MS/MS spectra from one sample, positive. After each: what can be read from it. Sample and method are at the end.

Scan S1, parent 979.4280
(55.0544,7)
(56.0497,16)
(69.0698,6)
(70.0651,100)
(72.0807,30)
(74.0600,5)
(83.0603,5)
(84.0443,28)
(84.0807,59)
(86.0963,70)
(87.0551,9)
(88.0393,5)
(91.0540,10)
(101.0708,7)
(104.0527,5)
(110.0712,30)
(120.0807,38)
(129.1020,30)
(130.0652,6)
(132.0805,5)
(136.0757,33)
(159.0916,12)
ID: Small ions: 159.0916 C10H11N2+, 136.0757 C8H10NO+, 132.0805 C9H10N+, 130.0652 C9H8N+, 110.0712 C5H8N3+, 101.0708 C4H9N2O+, 91.0540 C7H7+, 87.0551 C3H7N2O+, 86.0963 C5H12N+, 84.0807 C5H10N+, 84.0443 C4H6NO+, 83.0603 C4H7N2+, 72.0807 C4H10N+, 70.0651 C4H8N+, 69.0698 C5H9+, 56.0497 C3H6N+, 55.0544 C4H7+. Formula: undetermined. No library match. RT = 364 s

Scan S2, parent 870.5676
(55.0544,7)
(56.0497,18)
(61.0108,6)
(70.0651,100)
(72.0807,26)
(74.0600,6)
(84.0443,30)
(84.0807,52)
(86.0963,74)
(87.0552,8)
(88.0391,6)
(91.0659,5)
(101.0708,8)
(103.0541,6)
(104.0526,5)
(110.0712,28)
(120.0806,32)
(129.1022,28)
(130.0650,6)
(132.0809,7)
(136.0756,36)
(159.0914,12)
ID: Small ions: 159.0914 C10H11N2+, 136.0756 C8H10NO+, 132.0809 C9H10N+, 130.0650 C9H8N+, 110.0712 C5H8N3+, 103.0541 C8H7+, 101.0708 C4H9N2O+, 88.0391 C3H6NO2+, 87.0552 C3H7N2O+, 86.0963 C5H12N+, 84.0807 C5H10N+, 84.0443 C4H6NO+, 74.0600 C3H8NO+, 72.0807 C4H10N+, 70.0651 C4H8N+, 56.0497 C3H6N+, 55.0544 C4H7+. Formula: undetermined. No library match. RT = 365 s

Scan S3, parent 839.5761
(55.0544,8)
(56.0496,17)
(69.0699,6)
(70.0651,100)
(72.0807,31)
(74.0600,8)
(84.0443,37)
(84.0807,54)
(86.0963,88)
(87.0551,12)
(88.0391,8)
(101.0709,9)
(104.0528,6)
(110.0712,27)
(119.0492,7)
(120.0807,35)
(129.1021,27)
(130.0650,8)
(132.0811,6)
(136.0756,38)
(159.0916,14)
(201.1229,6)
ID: Small ions: 159.0916 C10H11N2+, 136.0756 C8H10NO+, 132.0811 C9H10N+, 130.0650 C9H8N+, 110.0712 C5H8N3+, 101.0709 C4H9N2O+, 88.0391 C3H6NO2+, 87.0551 C3H7N2O+, 86.0963 C5H12N+, 84.0807 C5H10N+, 84.0443 C4H6NO+, 74.0600 C3H8NO+, 72.0807 C4H10N+, 70.0651 C4H8N+, 69.0699 C5H9+, 56.0496 C3H6N+, 55.0544 C4H7+. Formula: undetermined. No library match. RT = 365 s

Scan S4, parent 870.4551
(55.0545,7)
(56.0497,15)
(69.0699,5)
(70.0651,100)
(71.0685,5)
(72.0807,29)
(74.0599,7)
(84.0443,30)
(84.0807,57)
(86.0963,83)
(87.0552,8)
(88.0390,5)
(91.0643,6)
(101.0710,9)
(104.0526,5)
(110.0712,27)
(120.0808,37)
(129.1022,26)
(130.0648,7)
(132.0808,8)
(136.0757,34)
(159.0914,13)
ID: Small ions: 159.0914 C10H11N2+, 136.0757 C8H10NO+, 132.0808 C9H10N+, 130.0648 C9H8N+, 110.0712 C5H8N3+, 101.0710 C4H9N2O+, 88.0390 C3H6NO2+, 87.0552 C3H7N2O+, 86.0963 C5H12N+, 84.0807 C5H10N+, 84.0443 C4H6NO+, 74.0599 C3H8NO+, 72.0807 C4H10N+, 70.0651 C4H8N+, 69.0699 C5H9+, 56.0497 C3H6N+, 55.0545 C4H7+. Formula: undetermined. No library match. RT = 367 s

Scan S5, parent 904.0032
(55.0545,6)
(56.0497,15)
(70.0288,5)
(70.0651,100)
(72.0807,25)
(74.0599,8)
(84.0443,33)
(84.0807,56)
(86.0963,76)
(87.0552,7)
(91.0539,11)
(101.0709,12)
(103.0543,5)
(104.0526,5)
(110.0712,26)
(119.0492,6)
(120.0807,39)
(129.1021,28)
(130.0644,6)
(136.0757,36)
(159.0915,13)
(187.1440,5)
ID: Small ions: 159.0915 C10H11N2+, 136.0757 C8H10NO+, 130.0644 C9H8N+, 110.0712 C5H8N3+, 103.0543 C8H7+, 101.0709 C4H9N2O+, 91.0539 C7H7+, 87.0552 C3H7N2O+, 86.0963 C5H12N+, 84.0807 C5H10N+, 84.0443 C4H6NO+, 74.0599 C3H8NO+, 72.0807 C4H10N+, 70.0651 C4H8N+, 70.0288 C3H4NO+, 56.0497 C3H6N+, 55.0545 C4H7+. Formula: undetermined. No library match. RT = 367 s

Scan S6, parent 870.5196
(55.0544,6) "C4H7+"
(56.0497,15)
(70.0651,100)
(71.0684,5)
(72.0807,25)
(74.0600,9)
(84.0443,32)
(84.0807,55)
(86.0963,76)
(87.0553,8)
(88.0393,6)
(101.0709,8)
(104.0527,6)
(110.0713,27)
(119.0493,6) "C8H7O+"
(120.0807,36)
(129.1022,27)
(130.0648,5)
(132.0806,5)
(136.0756,33)
(159.0916,13)
(187.1444,5)
ID: Tentative composition C45H76NO15+. This scan alone may not settle the call. RT = 368 s

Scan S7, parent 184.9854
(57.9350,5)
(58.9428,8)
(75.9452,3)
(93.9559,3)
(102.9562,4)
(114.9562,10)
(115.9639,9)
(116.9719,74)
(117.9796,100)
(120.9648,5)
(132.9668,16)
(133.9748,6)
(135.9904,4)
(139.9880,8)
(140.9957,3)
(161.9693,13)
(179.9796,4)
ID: Reads as inorganic or metal-containing ion. RT = 368 s

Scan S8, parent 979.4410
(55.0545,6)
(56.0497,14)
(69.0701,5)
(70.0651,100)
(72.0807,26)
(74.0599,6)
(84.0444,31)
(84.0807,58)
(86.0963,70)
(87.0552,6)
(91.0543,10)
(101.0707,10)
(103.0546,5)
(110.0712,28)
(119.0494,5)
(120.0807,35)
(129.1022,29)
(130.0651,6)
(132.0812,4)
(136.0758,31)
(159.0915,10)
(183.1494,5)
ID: Small ions: 159.0915 C10H11N2+, 136.0758 C8H10NO+, 130.0651 C9H8N+, 110.0712 C5H8N3+, 103.0546 C8H7+, 101.0707 C4H9N2O+, 91.0543 C7H7+, 87.0552 C3H7N2O+, 86.0963 C5H12N+, 84.0807 C5H10N+, 84.0444 C4H6NO+, 74.0599 C3H8NO+, 72.0807 C4H10N+, 70.0651 C4H8N+, 69.0701 C5H9+, 56.0497 C3H6N+, 55.0545 C4H7+. Formula: undetermined. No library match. RT = 368 s

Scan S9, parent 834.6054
(70.0653,10) "C4H8N+"
(81.0700,6) "C6H9+"
(84.0445,5) "C4H6NO+"
(86.0966,8) "C5H12N+"
(93.0701,5) "C7H9+"
(95.0857,8) "C7H11+"
(105.0701,6) "C8H9+"
(107.0857,8) "C8H11+"
(119.0857,7) "C9H11+"
(133.1017,8) "C10H13+"
(135.1172,5) "C10H15+"
(145.1017,8) "C11H13+"
(147.1171,7) "C11H15+"
(159.1172,8) "C12H15+"
(171.1167,6) "C13H15+"
(213.1645,9) "C16H21+"
(227.1792,6) "C17H23+"
(245.1536,6) "C16H21O2+"
(319.2430,5) "C24H31+"
(355.2623,100) "C24H35O2+"
(373.2730,67) "C24H37O3+"
(426.3206,23) "C24H44NO5+"
ID: [2M+NH4]+ of C24H40O5; probably cholic acid, CC(CCC(=O)O)C1CCC2C3C(O)CC4CC(O)CCC4(C)C3CC(O)C12C or a near isomer. Class: Steroids and steroid derivatives. This ion alone may not settle the call. RT = 368 s

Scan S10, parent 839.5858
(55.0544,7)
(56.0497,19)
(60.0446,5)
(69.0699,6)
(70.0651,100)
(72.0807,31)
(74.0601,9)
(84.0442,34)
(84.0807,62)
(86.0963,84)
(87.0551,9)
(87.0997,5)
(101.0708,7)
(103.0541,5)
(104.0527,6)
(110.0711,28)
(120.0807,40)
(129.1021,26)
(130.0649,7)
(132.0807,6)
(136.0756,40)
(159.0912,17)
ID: Small ions: 159.0912 C10H11N2+, 136.0756 C8H10NO+, 132.0807 C9H10N+, 130.0649 C9H8N+, 110.0711 C5H8N3+, 101.0708 C4H9N2O+, 87.0551 C3H7N2O+, 86.0963 C5H12N+, 84.0807 C5H10N+, 84.0442 C4H6NO+, 74.0601 C3H8NO+, 72.0807 C4H10N+, 70.0651 C4H8N+, 69.0699 C5H9+, 60.0446 C2H6NO+, 56.0497 C3H6N+, 55.0544 C4H7+. Formula: undetermined. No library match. RT = 370 s

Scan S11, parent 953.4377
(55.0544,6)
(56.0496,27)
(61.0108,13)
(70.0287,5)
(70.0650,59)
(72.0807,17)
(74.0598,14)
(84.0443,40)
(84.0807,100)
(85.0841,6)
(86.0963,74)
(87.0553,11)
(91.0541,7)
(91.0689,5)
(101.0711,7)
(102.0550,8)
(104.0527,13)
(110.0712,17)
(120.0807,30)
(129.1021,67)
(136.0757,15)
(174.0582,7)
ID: Small ions: 136.0757 C8H10NO+, 110.0712 C5H8N3+, 102.0550 C4H8NO2+, 101.0711 C4H9N2O+, 91.0541 C7H7+, 87.0553 C3H7N2O+, 86.0963 C5H12N+, 84.0807 C5H10N+, 84.0443 C4H6NO+, 74.0598 C3H8NO+, 72.0807 C4H10N+, 70.0650 C4H8N+, 70.0287 C3H4NO+, 56.0496 C3H6N+, 55.0544 C4H7+. Formula: undetermined. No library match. RT = 371 s

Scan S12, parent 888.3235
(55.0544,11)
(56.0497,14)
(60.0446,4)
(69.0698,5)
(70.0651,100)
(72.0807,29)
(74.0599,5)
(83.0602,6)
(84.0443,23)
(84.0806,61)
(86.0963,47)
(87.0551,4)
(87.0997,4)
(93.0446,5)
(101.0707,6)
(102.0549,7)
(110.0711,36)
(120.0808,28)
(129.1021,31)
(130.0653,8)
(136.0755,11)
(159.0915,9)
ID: Small ions: 159.0915 C10H11N2+, 136.0755 C8H10NO+, 130.0653 C9H8N+, 110.0711 C5H8N3+, 102.0549 C4H8NO2+, 101.0707 C4H9N2O+, 93.0446 C5H5N2+, 86.0963 C5H12N+, 84.0806 C5H10N+, 84.0443 C4H6NO+, 83.0602 C4H7N2+, 72.0807 C4H10N+, 70.0651 C4H8N+, 69.0698 C5H9+, 56.0497 C3H6N+, 55.0544 C4H7+. Formula: undetermined. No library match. RT = 371 s

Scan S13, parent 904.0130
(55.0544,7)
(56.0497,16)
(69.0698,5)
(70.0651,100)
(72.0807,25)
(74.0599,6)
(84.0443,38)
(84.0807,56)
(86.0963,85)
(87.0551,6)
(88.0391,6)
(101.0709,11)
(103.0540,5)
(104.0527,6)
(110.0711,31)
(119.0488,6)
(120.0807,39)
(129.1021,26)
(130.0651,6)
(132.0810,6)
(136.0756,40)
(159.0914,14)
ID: Small ions: 159.0914 C10H11N2+, 136.0756 C8H10NO+, 132.0810 C9H10N+, 130.0651 C9H8N+, 110.0711 C5H8N3+, 103.0540 C8H7+, 101.0709 C4H9N2O+, 88.0391 C3H6NO2+, 87.0551 C3H7N2O+, 86.0963 C5H12N+, 84.0807 C5H10N+, 84.0443 C4H6NO+, 74.0599 C3H8NO+, 72.0807 C4H10N+, 70.0651 C4H8N+, 69.0698 C5H9+, 56.0497 C3H6N+, 55.0544 C4H7+. Formula: undetermined. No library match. RT = 372 s

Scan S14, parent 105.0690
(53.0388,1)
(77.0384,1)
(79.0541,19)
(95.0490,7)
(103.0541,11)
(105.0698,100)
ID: Small ions: 103.0541 C8H7+, 79.0541 C6H7+. Formula: undetermined. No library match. RT = 373 s

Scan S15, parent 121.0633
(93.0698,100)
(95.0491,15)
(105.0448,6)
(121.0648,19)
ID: Small ions: 105.0448 C6H5N2+, 95.0491 C6H7O+, 93.0698 C7H9+. Formula: undetermined. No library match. RT = 374 s

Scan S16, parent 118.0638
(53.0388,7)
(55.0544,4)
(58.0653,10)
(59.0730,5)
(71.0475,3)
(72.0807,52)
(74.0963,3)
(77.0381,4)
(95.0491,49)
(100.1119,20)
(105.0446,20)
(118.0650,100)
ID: Small ions: 77.0381 C6H5+, 55.0544 C4H7+, 53.0388 C4H5+. Formula: undetermined. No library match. RT = 375 s

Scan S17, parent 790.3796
(66.0386,5)
(68.9373,5)
(69.0335,10) "C4H5O+"
(70.0652,15) "C4H8N+"
(70.8932,5)
(72.0809,7) "C4H10N+"
(83.0489,6) "C5H7O+"
(84.0237,5)
(84.0808,7) "C5H10N+"
(86.0966,9) "C5H12N+"
(93.0698,17) "C7H9+"
(105.0697,100) "C8H9+"
(110.0712,8)
(121.0645,32) "C8H9O+"
(289.3208,6)
(387.1801,18) "C22H27O6+"
(448.4271,6)
(727.0881,6)
ID: Tentative composition C44H56NO12+. This ion alone may not settle the call. RT = 375 s

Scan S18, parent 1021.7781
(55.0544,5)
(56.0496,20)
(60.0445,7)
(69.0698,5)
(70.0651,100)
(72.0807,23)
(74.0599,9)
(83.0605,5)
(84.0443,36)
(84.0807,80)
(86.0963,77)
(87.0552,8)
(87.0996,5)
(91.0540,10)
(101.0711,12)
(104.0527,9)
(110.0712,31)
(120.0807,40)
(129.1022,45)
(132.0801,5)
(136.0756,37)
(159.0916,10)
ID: Small ions: 159.0916 C10H11N2+, 136.0756 C8H10NO+, 132.0801 C9H10N+, 110.0712 C5H8N3+, 101.0711 C4H9N2O+, 91.0540 C7H7+, 87.0552 C3H7N2O+, 86.0963 C5H12N+, 84.0807 C5H10N+, 84.0443 C4H6NO+, 74.0599 C3H8NO+, 72.0807 C4H10N+, 70.0651 C4H8N+, 69.0698 C5H9+, 60.0445 C2H6NO+, 56.0496 C3H6N+. Formula: undetermined. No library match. RT = 375 s

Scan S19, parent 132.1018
(72.0444,10) "C3H6NO+"
(86.0963,100) "C5H12N+"
(88.0042,15)
(89.0019,7)
(97.0095,15)
(98.0072,9)
(132.1019,3) "C6H14NO2+ (precursor)"
ID: Tentatively Leucine, CC(C)CC(N)C(=O)O or a related isomer (C6H13NO2, [M+H]+). Class: Carboxylic acids and derivatives. RT = 377 s.
Possible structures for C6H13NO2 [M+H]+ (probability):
- Leucine, CC(C)CC(N)C(=O)O: 0.68
- Isoleucine, CCC(C)C(N)C(=O)O: 0.04
- not listed: 0.28

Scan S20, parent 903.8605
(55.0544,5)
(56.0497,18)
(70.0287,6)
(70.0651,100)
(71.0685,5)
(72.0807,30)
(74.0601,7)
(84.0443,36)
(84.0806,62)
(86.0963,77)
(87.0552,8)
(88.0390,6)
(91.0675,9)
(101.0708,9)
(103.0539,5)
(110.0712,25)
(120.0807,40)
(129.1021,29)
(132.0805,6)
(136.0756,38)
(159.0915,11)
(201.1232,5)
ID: Small ions: 159.0915 C10H11N2+, 136.0756 C8H10NO+, 132.0805 C9H10N+, 110.0712 C5H8N3+, 103.0539 C8H7+, 101.0708 C4H9N2O+, 88.0390 C3H6NO2+, 87.0552 C3H7N2O+, 86.0963 C5H12N+, 84.0806 C5H10N+, 84.0443 C4H6NO+, 74.0601 C3H8NO+, 72.0807 C4H10N+, 70.0651 C4H8N+, 70.0287 C3H4NO+, 56.0497 C3H6N+, 55.0544 C4H7+. Formula: undetermined. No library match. RT = 378 s

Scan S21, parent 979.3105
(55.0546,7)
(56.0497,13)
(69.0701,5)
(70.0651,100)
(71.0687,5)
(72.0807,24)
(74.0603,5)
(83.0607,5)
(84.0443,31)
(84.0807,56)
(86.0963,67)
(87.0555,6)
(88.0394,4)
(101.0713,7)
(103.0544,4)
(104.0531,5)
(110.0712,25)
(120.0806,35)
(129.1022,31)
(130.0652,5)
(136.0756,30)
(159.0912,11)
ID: Small ions: 159.0912 C10H11N2+, 136.0756 C8H10NO+, 110.0712 C5H8N3+, 101.0713 C4H9N2O+, 87.0555 C3H7N2O+, 86.0963 C5H12N+, 84.0807 C5H10N+, 84.0443 C4H6NO+, 83.0607 C4H7N2+, 72.0807 C4H10N+, 70.0651 C4H8N+, 69.0701 C5H9+, 56.0497 C3H6N+, 55.0546 C4H7+. Formula: undetermined. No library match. RT = 378 s

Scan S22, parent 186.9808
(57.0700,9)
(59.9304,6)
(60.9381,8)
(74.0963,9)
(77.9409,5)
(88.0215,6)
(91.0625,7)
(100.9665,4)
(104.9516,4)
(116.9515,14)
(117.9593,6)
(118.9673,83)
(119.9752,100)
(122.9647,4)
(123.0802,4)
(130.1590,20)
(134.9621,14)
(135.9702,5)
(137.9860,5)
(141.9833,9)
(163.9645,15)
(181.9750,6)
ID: Reads as inorganic or metal-containing ion. RT = 379 s

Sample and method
Organism or sample type: Mus musculus
Instrument: Q Exactive
Sample metadata: material: liver; extract: 70% methanol
Data set: BAAT knockout mouse metabolome
